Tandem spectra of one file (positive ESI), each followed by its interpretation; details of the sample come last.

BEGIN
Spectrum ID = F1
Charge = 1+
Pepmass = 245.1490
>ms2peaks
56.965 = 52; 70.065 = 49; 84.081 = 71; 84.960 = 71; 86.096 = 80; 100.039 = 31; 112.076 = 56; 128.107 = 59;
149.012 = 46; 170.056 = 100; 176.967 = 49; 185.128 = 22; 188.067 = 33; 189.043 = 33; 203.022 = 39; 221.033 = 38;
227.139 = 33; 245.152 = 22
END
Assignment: Ion formula probably C11H21N2O4+. It comes off at 41 s.

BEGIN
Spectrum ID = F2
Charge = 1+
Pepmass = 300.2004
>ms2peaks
56.965 = 4; 62.060 = 39; 70.065 = 9; 84.081 = 11; 84.960 = 4; 86.096 = 4; 87.044 = 6 "C4H7O2+"; 89.060 = 100 "C4H9O2+";
103.039 = 5 "C4H7O3+ (loss of C8H23NO4)"; 133.086 = 59; 151.097 = 4; 177.112 = 12; 187.028 = 5; 195.123 = 4 "C8H19O5+ (loss of C4H11NO2)"; 205.039 = 4; 239.149 = 43 "C10H23O6+ (loss of C2H7NO)";
272.079 = 4; 283.175 = 15 "C12H27O7+ (loss of NH3)"
END
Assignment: Ion formula probably C12H30NO7+. (p = 0.88). It comes off at 48 s.

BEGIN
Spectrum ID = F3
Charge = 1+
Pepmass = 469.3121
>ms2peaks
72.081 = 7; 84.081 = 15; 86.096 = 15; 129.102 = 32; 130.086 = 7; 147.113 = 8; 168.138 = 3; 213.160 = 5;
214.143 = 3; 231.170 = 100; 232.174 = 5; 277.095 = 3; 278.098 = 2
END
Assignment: By mass alone: 147.113 C6H15N2O2+, 130.086 C6H12NO2+, 129.102 C6H13N2O+, 86.096 C5H12N+, 84.081 C5H10N+, 72.081 C4H10N+. Tentative formulas, best first: C21H45N2O9+, score 0.15. It comes off at 39 s.

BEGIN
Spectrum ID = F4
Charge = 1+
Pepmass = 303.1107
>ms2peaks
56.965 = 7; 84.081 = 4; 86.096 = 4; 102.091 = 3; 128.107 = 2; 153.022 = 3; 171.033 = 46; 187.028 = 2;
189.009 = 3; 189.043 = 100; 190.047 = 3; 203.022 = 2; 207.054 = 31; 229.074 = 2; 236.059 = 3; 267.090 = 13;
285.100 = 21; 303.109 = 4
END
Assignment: Losses from the precursor: H2O to 285.100, 2 H2O to 267.090. It comes off at 37 s.

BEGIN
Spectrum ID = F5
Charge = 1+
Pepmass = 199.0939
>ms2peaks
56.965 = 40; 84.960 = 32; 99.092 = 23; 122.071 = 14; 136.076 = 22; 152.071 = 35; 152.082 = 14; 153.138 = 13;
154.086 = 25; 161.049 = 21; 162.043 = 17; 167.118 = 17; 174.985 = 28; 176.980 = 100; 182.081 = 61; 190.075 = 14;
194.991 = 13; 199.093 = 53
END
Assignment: Ion formula probably C8H16NaO4+. This ion alone may not settle the call. Much of the strong signal is not assigned to this ion. It comes off at 49 s.

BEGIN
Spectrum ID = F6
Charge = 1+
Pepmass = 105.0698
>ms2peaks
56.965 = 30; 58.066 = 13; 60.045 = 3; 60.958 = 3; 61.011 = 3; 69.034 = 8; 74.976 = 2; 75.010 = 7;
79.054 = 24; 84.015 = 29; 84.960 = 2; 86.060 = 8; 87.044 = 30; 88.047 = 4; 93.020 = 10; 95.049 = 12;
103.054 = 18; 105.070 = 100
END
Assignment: The ion is C8H9+. This scan alone may not settle the call. It comes off at 49 s.

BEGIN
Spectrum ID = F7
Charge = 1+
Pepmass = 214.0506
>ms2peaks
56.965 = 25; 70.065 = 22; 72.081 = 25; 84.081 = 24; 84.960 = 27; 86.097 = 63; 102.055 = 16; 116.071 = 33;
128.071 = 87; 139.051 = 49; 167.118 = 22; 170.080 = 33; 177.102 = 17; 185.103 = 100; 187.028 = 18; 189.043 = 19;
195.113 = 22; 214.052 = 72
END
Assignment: The ion is C7H13NNaO3S+. This ion alone may not settle the call. It comes off at 37 s.

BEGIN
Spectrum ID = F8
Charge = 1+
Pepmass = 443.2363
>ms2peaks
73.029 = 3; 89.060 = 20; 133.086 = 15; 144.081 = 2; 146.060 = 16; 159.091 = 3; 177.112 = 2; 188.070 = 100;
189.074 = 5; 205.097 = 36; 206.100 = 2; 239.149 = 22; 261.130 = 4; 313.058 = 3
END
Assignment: By mass alone: 89.060 C4H9O2+. It comes off at 44 s.

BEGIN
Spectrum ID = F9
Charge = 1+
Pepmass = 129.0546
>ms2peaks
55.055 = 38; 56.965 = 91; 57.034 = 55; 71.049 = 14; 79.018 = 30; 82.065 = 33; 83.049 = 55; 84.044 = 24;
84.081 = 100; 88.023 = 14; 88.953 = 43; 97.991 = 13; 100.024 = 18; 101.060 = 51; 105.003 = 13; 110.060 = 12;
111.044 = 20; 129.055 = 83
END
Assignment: Losses from the precursor: H2O to 111.044, CO to 101.060, CH2O2 to 83.049, C2H2O3 to 55.055. By mass alone: 111.044 C6H7O2+, 101.060 C5H9O2+, 84.044 C4H6NO+, 83.049 C5H7O+, 71.049 C4H7O+, 57.034 C3H5O+, 55.055 C4H7+. It comes off at 37 s.

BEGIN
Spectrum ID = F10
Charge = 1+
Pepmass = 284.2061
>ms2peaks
89.060 = 84 "C4H9O2+ (loss of C8H21NO4)"; 133.086 = 66; 151.096 = 6 "C6H15O4+ (loss of C6H15NO2)"; 177.112 = 11; 195.123 = 5 "C8H19O5+ (loss of C4H11NO)"; 239.149 = 100 "C10H23O6+ (loss of C2H7N)"; 240.152 = 5
END
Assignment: [M+NH4]+ of C12H26O6; best candidate, uncertain: 3,6,9,12,15-Pentaoxaheptadecan-1-ol, CCOCCOCCOCCOCCOCCO. (p = 0.55). It comes off at 37 s.
Ranked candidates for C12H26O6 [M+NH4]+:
  3,6,9,12,15-Pentaoxaheptadecan-1-ol, CCOCCOCCOCCOCCOCCO, p=55%
  other, p=45%

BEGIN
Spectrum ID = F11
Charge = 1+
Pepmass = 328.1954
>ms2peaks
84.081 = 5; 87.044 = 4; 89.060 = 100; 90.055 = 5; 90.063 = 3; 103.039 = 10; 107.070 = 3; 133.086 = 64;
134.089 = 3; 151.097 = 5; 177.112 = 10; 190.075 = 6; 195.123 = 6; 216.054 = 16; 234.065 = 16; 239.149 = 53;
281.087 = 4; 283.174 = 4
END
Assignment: By mass alone: 103.039 C4H7O3+, 89.060 C4H9O2+. Tentative formulas, best first: C13H30NO8+, score 0.45. It comes off at 47 s.

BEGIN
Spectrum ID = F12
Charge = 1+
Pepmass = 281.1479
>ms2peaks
70.065 = 6 "C4H8N+"; 72.081 = 35 "C4H10N+"; 84.081 = 10 "C5H10N+ (loss of C9H11NO4)"; 86.096 = 7 "C5H12N+ (loss of C9H9NO4)"; 89.060 = 8; 99.044 = 6 "C5H7O2+ (loss of C9H14N2O2)"; 116.071 = 6 "C5H10NO2+ (loss of C9H11NO2)"; 119.049 = 6 "C8H7O+ (loss of C6H14N2O3)";
122.071 = 10; 123.079 = 33; 136.062 = 19; 136.076 = 100 "C8H10NO+ (loss of C6H11NO3)"; 137.079 = 7; 144.048 = 12; 162.041 = 17; 176.035 = 6;
182.081 = 7 "C9H12NO3+ (loss of C5H9NO)"; 281.150 = 35 "precursor"
END
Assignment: Tentatively Tyrosyl-Valine, CC(C)C(NC(=O)C(N)Cc1ccc(O)cc1)C(=O)O or a related isomer (C14H20N2O4, [M+H]+). (p = 0.58). It comes off at 39 s.
Ranked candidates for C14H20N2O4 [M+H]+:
  Tyrosyl-Valine, CC(C)C(NC(=O)C(N)Cc1ccc(O)cc1)C(=O)O, p=15%
  other, p=85%

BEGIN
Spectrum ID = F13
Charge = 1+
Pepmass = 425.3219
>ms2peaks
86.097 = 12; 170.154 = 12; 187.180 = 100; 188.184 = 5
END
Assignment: By mass alone: 170.154 C10H20NO+, 86.097 C5H12N+. Tentative formulas, best first: C20H45N2O7+, score 0.21. It comes off at 48 s.

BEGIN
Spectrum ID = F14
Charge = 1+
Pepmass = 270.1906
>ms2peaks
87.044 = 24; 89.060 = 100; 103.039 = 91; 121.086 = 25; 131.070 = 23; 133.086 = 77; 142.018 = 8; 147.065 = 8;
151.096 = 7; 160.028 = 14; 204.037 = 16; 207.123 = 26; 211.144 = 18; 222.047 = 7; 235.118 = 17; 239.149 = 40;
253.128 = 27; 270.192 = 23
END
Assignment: Ion formula probably C12H24N5O2+. This scan alone may not settle the call. It comes off at 38 s.

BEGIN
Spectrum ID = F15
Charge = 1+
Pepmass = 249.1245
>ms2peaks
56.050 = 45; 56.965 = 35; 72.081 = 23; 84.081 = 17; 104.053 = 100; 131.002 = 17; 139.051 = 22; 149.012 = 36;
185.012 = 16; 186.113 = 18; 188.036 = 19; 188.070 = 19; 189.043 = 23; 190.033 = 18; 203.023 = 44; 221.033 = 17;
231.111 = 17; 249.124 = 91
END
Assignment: Ion formula probably C13H17N2O3+. This scan alone may not settle the call. It comes off at 43 s.

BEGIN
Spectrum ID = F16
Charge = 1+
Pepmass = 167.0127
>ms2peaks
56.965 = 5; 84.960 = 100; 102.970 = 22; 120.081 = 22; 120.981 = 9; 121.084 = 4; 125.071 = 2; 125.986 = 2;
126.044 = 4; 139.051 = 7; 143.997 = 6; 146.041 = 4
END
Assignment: Probably not a sample metabolite as such: calcium adduct ion, CaC5H7N2O2+. (p = 0.86). It comes off at 45 s.

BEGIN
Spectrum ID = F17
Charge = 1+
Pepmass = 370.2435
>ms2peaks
68.050 = 16 "C4H6N+"; 70.066 = 3; 84.081 = 4; 86.060 = 14 "C4H8NO+"; 86.097 = 26 "C5H12N+"; 87.044 = 9 "C4H7O2+"; 89.060 = 100; 114.055 = 11 "C5H8NO2+";
132.066 = 17 "C5H10NO3+"; 132.102 = 20 "C6H14NO2+"; 133.086 = 66; 151.096 = 5 "C6H15O4+"; 177.112 = 10; 195.123 = 4; 239.149 = 69; 240.153 = 3;
242.034 = 3; 352.197 = 5
END
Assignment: Ion formula probably C17H32N5O4+. This ion alone may not settle the call. (p = 0.76). It comes off at 39 s.

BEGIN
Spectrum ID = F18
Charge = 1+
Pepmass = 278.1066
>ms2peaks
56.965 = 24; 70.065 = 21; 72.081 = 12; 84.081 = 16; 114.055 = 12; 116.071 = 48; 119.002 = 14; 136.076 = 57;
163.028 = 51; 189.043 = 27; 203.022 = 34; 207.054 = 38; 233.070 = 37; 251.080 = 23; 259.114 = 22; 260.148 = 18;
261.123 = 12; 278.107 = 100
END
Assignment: By mass alone: 136.076 C8H10NO+, 116.071 C5H10NO2+, 114.055 C5H8NO2+, 84.081 C5H10N+, 72.081 C4H10N+, 70.065 C4H8N+. It comes off at 44 s.

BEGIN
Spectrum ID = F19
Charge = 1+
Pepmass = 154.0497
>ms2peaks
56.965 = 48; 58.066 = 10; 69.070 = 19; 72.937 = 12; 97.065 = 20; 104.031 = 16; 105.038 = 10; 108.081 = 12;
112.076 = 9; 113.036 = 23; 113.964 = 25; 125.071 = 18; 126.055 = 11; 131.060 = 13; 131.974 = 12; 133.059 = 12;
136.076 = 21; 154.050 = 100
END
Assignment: Ion formula probably C7H8NO3+. Much of the strong signal is not assigned to this ion. It comes off at 38 s.

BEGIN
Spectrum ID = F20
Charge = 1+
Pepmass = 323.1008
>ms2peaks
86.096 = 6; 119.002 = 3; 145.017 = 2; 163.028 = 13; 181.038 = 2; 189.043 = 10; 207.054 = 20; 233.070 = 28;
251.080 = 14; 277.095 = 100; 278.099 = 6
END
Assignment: Reads as metal adduct ion. (p = 0.51). It comes off at 36 s.

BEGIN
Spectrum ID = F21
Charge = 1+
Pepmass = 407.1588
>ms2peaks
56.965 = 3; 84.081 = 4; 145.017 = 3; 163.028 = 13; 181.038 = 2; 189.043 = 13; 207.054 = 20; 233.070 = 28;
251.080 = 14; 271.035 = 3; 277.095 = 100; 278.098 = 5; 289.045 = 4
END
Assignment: Tentative formulas, best first: C15H27N4O7S+, score 0.12. It comes off at 40 s.

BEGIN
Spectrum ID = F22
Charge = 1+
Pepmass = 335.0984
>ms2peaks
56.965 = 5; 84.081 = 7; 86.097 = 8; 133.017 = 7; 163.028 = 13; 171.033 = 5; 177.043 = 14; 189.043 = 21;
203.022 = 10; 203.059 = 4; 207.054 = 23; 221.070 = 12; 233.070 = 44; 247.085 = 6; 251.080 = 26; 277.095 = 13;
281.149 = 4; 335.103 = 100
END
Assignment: Reads as metal adduct ion. (p = 0.61). It comes off at 39 s.

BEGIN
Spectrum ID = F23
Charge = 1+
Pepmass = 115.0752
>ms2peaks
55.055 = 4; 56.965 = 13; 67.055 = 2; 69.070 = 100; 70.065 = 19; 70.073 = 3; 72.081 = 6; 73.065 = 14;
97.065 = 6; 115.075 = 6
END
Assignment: Losses from the precursor: C2H2O to 73.065, CH2O2 to 69.070. By mass alone: 97.065 C6H9O+, 73.065 C4H9O+, 70.065 C4H8N+, 69.070 C5H9+. It comes off at 44 s.

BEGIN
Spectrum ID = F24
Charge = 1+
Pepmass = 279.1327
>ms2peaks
70.065 = 18 "C4H8N+"; 74.060 = 7 "C3H8NO+"; 84.081 = 8 "C5H10N+ (loss of C9H9NO4)"; 86.097 = 9 "C5H12N+ (loss of C9H7NO4)"; 103.039 = 8 "C4H7O3+ (loss of C10H12N2O)"; 116.071 = 100 "C5H10NO2+ (loss of C9H9NO2)"; 136.076 = 89 "C8H10NO+ (loss of C6H9NO3)"; 149.012 = 7;
189.043 = 7; 214.144 = 8; 215.139 = 14; 216.054 = 10; 233.070 = 15; 234.065 = 11; 251.080 = 9; 260.150 = 8;
261.123 = 9 "C14H17N2O3+ (loss of H2O)"; 279.134 = 51 "precursor"
END
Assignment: Tentatively tyrosyl-proline, NC(Cc1ccc(O)cc1)C(=O)N1CCCC1C(=O)O or a related isomer (C14H18N2O4, [M+H]+). (p = 0.65). It comes off at 40 s.
Ranked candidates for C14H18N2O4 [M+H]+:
  tyrosyl-proline, NC(Cc1ccc(O)cc1)C(=O)N1CCCC1C(=O)O, p=43%
  other, p=57%

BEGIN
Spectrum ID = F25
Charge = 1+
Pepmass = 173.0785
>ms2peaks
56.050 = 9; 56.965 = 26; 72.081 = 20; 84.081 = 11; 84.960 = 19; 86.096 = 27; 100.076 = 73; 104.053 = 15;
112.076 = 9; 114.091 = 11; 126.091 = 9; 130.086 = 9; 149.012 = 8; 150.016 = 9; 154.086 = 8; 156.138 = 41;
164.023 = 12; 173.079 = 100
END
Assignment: By mass alone: 100.076 C5H10NO+, 56.050 C3H6N+. It comes off at 46 s.

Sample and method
Species: Homo sapiens
Acquired on: Q Exactive
Study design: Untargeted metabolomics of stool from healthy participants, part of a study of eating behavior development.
Sample metadata: method: C18 RP-UHPLC, Q Exactive, positive mode; material: stool; extract: ethanol-water (9:1); clinical group: healthy
Dataset: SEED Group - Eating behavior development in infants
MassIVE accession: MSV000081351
